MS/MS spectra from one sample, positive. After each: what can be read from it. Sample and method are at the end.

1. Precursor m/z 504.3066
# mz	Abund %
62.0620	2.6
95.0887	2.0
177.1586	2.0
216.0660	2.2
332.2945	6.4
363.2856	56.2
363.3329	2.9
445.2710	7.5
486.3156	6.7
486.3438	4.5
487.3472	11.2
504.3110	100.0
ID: Ion formula C25H47NO7P+; adduct and structure open. This scan alone may not settle the call. Eluted at 1.7 min.

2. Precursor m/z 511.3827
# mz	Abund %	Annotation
86.0979	4.7
104.1074	16.0	C5H14NO+
105.1111	4.5
124.9995	6.2
184.0734	100.0	C5H15NO4P+
185.0759	30.3
328.2913	5.6
493.3482	42.5
509.7142	3.2
ID: Ion C25H56N2O6P+, likely [M+NH4]+ of C25H52NO6P; structure open. Class: Glycerophospholipids. (p = 0.75). Eluted at 2.0 min.

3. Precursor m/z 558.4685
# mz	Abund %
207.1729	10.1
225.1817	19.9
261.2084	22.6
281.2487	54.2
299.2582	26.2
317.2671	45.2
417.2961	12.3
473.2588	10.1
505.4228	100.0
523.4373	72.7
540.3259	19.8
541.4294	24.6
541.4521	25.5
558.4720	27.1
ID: Best ion formula, uncertain: C32H64NO6+. This scan alone may not settle the call. Eluted at 2.0 min.

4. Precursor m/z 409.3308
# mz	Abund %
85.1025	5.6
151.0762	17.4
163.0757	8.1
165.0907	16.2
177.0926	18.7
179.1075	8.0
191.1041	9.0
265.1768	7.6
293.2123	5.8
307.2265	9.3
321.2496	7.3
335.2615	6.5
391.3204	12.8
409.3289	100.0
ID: Precursor loses H2O to 391.3204. Tentative formulas, best first: C25H45O4+ 0.95. The first would be C25H44O4 as [M+H]+. Under C25H45O4+: assigned ions: 391.3204 C25H43O3+, 307.2265 C19H31O3+, 293.2123 C18H29O3+, 179.1075 C11H15O2+, 177.0926 C11H13O2+, 165.0907 C10H13O2+, 163.0757 C10H11O2+, 151.0762 C9H11O2+. Eluted at 2.0 min.

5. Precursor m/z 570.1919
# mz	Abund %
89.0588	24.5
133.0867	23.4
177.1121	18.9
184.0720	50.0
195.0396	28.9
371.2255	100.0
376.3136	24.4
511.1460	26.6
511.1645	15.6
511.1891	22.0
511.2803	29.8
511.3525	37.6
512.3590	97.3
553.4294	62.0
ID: Low-mass fragments fit 133.0867 C6H13O3+. Often a marker: 133.0867 (polyethylene glycol unit); isomers are possible. Eluted at 1.9 min.

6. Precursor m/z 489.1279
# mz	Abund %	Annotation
178.0785	2.7
201.1126	2.5	C10H17O4+
203.1182	2.9	C12H15N2O+
216.1123	2.8
217.0960	2.7	C7H14ClN6+
217.1323	3.2
219.1127	10.8
245.1292	14.1
260.1512	37.6
294.9974	2.6
371.0952	2.7
447.1163	13.0	C19H20ClN6O5+ (loss of C2H2O)
448.0886	15.6	C18H17ClN6O6+•
489.1275	100.0	C21H22ClN6O6+ (precursor)
ID: [M+H]+ of C21H21ClN6O6, probably C=CCN(CC=C)c1cc(NC(C)=O)c(N=Nc2c(Cl)cc([N+](=O)[O-])cc2[N+](=O)[O-])cc1OC. Class: Benzene and substituted derivatives. (p = 0.73). Eluted at 1.9 min.
Candidates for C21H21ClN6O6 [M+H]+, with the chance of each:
- C=CCN(CC=C)c1cc(NC(C)=O)c(N=Nc2c(Cl)cc([N+](=O)[O-])cc2[N+](=O)[O-])cc1OC: 0.73
- none of these: 0.27

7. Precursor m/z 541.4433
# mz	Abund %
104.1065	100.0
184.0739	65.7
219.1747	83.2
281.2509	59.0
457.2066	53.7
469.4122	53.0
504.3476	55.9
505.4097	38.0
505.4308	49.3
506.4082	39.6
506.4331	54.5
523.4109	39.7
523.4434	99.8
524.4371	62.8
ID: Precursor loses H2O + NH3 to 506.4082. Low-mass fragments fit 104.1065 C5H14NO+. Often a marker: 104.1065 (choline); isomers are possible. Eluted at 1.9 min.

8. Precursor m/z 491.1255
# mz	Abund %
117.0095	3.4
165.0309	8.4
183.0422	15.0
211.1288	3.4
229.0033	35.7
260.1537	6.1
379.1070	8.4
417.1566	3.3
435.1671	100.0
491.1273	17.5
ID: Best ion formula, uncertain: C21H22ClN6O6+. What was isolated is the M+2 isotope of that ion. Eluted at 2.0 min.

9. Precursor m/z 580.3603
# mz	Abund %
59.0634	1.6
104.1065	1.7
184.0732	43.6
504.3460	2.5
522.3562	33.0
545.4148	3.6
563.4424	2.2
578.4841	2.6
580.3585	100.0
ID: Tentative formulas, best first: C28H55NO9P+ 0.46. Eluted at 2.1 min.

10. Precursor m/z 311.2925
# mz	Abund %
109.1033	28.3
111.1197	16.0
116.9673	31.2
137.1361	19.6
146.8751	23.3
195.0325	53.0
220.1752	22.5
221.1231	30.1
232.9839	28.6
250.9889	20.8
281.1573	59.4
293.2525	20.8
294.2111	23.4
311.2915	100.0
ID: No annotation. Eluted at 1.9 min.

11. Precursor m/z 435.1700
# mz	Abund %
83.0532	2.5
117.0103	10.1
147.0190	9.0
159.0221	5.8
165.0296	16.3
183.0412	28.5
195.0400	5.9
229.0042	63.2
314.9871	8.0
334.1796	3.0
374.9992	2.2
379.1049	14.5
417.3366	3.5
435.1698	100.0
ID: Best ion formula, uncertain: C19H33O7P2+. This scan alone may not settle the call. Eluted at 2.0 min.

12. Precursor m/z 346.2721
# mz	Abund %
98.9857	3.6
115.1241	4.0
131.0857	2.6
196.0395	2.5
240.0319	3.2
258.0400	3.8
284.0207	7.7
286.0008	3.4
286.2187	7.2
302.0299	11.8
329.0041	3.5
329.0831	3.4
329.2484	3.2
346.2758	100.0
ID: Best ion formula, uncertain: C22H36NO2+. This scan alone may not settle the call. Eluted at 1.7 min.

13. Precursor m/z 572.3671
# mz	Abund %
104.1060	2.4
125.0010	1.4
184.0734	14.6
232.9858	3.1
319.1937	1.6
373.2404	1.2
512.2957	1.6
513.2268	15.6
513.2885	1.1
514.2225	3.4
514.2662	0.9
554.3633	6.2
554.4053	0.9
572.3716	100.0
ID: Best ion formula, uncertain: C30H55NO7P+. Another ion of the same compound would help confirm this. Eluted at 1.9 min.

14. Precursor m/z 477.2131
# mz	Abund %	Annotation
117.0102	7.7
147.0201	4.2	C5H8O3P+
159.0166	3.5
165.0322	19.9	C5H10O4P+
183.0433	31.7	C12H7O2+
229.0020	67.6	C5H11O6P2+
379.1030	12.0
379.1307	4.2
417.1590	3.9
435.1730	100.0	C19H33O7P2+ (loss of C3H6)
ID: Best ion formula, uncertain: C22H39O7P2+. Class: Benzene and substituted derivatives. (p = 0.74). Eluted at 1.8 min.

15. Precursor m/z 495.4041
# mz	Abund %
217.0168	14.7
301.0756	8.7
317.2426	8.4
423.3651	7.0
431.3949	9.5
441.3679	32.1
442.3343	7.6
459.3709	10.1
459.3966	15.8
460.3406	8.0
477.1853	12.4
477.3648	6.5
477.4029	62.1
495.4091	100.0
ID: Best ion formula, uncertain: C30H55O5+. This scan alone may not settle the call. Eluted at 1.9 min.

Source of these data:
Organism or sample type: Homo sapiens
Method: QTOF positive mode
Material: blood plasma
Treatment: electroconvulsive therapy
Clinical group: treatment-resistant depression
Time: about 3 weeks, before tenth ECT
Dataset: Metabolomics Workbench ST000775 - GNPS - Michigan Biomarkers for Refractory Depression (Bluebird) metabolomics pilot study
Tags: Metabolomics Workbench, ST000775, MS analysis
